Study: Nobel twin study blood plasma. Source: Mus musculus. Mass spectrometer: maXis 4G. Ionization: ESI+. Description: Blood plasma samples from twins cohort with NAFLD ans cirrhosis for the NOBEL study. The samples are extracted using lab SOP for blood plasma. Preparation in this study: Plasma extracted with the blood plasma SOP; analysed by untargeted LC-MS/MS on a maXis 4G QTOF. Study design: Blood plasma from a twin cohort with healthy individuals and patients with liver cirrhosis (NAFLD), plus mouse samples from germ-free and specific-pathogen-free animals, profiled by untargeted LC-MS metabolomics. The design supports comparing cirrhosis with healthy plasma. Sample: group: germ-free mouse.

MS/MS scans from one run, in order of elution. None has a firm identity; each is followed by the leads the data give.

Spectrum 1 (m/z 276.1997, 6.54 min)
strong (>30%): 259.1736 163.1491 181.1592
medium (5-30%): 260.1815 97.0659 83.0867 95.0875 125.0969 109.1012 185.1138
Precursor loses NH3 to 259.1736. Tentative formulas, best first: C14H30NO2S+, score 0.66. The first would be C14H29NO2S as [M+H]+. Assuming C14H30NO2S+: peaks explained: 259.1736 C14H27O2S+, 181.1592 C12H21O+, 163.1491 C12H19+, 125.0969 C8H13O+, 109.1012 C8H13+, 97.0659 C6H9O+, 83.0867 C6H11+.

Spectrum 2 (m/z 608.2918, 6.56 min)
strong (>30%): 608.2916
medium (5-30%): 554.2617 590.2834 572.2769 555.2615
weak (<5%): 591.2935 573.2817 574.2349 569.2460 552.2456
Precursor loses H2O to 590.2834, 3 H2O to 554.2617.

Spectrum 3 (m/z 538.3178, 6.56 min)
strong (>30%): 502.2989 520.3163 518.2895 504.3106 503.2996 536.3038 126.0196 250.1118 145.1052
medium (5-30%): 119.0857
Precursor loses 2 H2O to 502.2989. Small ions: 126.0196 C5H4NO3+, 119.0857 C9H11+.

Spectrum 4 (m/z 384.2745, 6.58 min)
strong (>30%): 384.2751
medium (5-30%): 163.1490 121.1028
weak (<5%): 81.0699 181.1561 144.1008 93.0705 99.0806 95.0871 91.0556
Tentative composition C21H38NO5+.

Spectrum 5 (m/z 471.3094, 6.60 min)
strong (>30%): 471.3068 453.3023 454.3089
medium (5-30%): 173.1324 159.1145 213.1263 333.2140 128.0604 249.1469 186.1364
Precursor loses H2O to 453.3023.

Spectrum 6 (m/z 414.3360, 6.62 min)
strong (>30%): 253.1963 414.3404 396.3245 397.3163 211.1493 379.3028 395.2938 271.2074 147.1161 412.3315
[M+H]+ of C27H43NO2; best candidate, uncertain: Solasodine, CC1CCC2(NC1)OC1CC3C4CC=C5CC(O)CCC5(C)C4CCC3(C)C1C2C.

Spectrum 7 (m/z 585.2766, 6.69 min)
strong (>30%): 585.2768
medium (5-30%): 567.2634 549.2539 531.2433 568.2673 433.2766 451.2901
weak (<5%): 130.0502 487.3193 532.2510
Small ions: 130.0502 C5H8NO3+.

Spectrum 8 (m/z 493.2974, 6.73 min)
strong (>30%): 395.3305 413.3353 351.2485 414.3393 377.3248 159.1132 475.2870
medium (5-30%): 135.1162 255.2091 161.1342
Tentative composition C28H45O5S+. This scan alone may not settle the call.

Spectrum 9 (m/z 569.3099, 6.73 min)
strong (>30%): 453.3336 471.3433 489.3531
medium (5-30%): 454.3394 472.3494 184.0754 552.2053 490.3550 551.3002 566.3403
Likely formula C28H50O8S ([M+Na]+, ion C28H50NaO8S+).

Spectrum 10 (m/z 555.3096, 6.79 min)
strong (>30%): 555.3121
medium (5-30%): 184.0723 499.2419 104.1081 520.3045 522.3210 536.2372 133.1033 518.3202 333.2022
Small ions: 104.1081 C5H14NO+.

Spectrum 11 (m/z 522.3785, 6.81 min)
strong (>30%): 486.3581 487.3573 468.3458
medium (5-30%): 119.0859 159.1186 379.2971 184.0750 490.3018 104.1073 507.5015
Tentative composition C30H52NO6+. Likely class: Steroids and steroid derivatives.
Peak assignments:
  m/z 104.1073 C5H14NO+
  m/z 119.0859 C9H11+
  m/z 159.1186 C12H15+
  m/z 468.3458 C27H48O6+•
  m/z 486.3581 C30H48NO4+ (loss of 2 H2O)

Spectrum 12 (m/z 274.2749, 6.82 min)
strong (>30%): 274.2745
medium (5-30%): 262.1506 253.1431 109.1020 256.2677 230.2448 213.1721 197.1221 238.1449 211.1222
Tentative composition C16H36NO2+.

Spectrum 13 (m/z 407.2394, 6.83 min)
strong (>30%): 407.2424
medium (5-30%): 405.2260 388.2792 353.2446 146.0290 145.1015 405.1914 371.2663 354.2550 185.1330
Small ions: 145.1015 C11H13+.

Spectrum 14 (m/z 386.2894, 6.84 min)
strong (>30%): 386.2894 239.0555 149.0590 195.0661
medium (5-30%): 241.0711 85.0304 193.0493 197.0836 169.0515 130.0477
No annotation.

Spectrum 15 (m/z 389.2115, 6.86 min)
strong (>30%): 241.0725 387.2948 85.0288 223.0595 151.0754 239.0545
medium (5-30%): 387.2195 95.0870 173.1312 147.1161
Small ions: 85.0288 C4H5O2+.

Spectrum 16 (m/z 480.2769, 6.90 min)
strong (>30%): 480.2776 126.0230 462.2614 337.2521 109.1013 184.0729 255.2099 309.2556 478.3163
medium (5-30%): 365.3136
Small ions: 109.1013 C8H13+.

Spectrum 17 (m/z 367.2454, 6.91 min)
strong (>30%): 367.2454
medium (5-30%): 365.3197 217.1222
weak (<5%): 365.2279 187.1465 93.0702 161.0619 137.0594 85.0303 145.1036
Small ions: 93.0702 C7H9+.

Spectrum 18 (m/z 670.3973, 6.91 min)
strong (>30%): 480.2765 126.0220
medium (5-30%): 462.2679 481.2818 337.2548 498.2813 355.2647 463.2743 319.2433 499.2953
Not annotated.

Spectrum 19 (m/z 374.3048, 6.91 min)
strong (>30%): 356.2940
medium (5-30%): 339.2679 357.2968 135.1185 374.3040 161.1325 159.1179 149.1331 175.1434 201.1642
Tentative composition C24H40NO2+.

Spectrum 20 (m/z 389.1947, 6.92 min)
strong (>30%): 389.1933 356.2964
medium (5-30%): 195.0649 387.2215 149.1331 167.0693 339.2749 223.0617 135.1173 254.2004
Small ions: 149.1331 C11H17+, 135.1173 C10H15+.

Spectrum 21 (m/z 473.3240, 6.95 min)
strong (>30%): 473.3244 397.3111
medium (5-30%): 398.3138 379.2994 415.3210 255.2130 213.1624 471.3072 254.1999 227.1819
[M+Na]+ of C27H46O5; a weak lead is trihydroxycholestanoic acid, CC(CCCC(C)C1CCC2C3C(O)CC4CC(O)CCC4(C)C3CC(O)C12C)C(=O)O or something close to it. Likely class: Steroids and steroid derivatives.
Peak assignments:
  m/z 255.2130 C19H27+
  m/z 379.2994 C25H40NaO+ (loss of C2H6O4)
  m/z 473.3244 C27H46NaO5+ precursor
Structure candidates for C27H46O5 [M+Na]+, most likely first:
  trihydroxycholestanoic acid, CC(CCCC(C)C1CCC2C3C(O)CC4CC(O)CCC4(C)C3CC(O)C12C)C(=O)O: 45%
  something else: 55%

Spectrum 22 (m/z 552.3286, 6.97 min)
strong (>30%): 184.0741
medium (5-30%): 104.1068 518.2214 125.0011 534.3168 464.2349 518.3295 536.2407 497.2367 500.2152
Tentative composition C26H51NO9P+.
Peak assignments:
  m/z 104.1068 C5H14NO+
  m/z 125.0011 C2H6O4P+
  m/z 184.0741 C5H15NO4P+

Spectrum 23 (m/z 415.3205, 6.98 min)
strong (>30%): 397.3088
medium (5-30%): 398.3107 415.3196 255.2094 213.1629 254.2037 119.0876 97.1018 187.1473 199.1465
Composition C27H43O3+; not identified further. This scan alone may not settle the call.

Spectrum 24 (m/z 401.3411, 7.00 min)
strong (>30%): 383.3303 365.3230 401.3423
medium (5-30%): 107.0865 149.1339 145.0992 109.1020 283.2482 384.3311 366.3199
Composition C27H45O2+; not identified further.

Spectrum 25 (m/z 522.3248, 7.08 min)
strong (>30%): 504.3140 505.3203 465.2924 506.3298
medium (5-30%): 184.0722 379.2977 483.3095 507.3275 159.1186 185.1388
Tentative composition C29H48NO5S+. Another ion of the same compound would help confirm this.

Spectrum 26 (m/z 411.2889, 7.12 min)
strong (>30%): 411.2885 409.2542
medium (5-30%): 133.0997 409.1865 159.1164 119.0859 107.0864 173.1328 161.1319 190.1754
Small ions: 173.1328 C13H17+, 119.0859 C9H11+, 107.0864 C8H11+.

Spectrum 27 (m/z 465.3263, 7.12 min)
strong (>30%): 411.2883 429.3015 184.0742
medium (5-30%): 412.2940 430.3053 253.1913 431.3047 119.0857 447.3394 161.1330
Small ions: 161.1330 C12H17+, 119.0857 C9H11+.

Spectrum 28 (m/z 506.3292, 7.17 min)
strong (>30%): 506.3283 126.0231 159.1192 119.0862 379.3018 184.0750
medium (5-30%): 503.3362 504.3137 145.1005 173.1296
Small ions: 119.0862 C9H11+.

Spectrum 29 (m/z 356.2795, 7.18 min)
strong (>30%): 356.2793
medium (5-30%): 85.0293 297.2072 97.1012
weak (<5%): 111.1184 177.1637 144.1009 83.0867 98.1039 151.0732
Composition C20H38NO4+; not identified further. This scan alone may not settle the call.
Peak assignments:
  m/z 83.0867 C6H11+
  m/z 85.0293 C4H5O2+
  m/z 97.1012 C7H13+
  m/z 111.1184 C8H15+
  m/z 297.2072 C17H29O4+ (loss of C3H9N)
  m/z 356.2793 C20H38NO4+ precursor

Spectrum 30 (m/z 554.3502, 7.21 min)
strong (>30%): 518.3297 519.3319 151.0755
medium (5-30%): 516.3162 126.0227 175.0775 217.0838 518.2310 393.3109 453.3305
Tentative composition C30H52NO6S+.

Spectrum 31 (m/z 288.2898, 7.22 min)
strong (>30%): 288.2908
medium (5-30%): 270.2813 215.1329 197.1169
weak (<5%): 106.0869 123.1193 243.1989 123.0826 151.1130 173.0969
Composition C17H38NO2+; not identified further.

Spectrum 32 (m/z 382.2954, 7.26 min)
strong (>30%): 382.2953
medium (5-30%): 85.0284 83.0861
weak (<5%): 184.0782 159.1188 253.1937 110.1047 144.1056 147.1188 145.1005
Composition C22H40NO4+; not identified further.

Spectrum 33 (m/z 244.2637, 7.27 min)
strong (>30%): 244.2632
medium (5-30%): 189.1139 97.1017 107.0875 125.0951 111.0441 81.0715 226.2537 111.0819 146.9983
Precursor loses H2O to 226.2537.

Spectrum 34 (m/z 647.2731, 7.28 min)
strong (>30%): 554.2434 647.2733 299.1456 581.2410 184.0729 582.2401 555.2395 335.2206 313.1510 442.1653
No annotation.
